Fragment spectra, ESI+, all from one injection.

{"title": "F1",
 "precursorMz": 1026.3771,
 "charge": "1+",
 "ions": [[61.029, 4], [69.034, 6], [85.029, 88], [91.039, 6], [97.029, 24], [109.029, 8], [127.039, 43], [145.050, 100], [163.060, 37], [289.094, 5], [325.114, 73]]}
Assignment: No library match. Formula: undetermined. Elutes at 0.7 min.

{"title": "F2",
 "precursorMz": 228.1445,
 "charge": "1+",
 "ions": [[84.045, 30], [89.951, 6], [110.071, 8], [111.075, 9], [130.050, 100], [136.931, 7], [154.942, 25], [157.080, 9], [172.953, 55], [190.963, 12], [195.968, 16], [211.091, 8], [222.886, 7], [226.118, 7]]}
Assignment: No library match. Formula: undetermined. Elutes at 0.8 min.

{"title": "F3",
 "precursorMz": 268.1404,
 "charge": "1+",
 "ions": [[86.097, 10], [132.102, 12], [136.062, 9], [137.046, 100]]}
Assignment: Likely formula C11H17N5O3 ([M+H]+, ion C11H18N5O3+). Likely class: Carboxylic acids and derivatives. Elutes at 0.9 min.
Peaks: 86.097 = C5H12N+; 132.102 = C6H14NO2+; 136.062 = C5H6N5+; 137.046 = C5H5N4O+

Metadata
MS platform: Q Exactive
Study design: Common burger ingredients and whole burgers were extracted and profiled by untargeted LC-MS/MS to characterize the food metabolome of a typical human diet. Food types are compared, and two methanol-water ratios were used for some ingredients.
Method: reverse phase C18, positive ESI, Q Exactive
Extract: methanol-water 1:1
Material: Burger
Dataset: Burger ingredients common human diet
Accession: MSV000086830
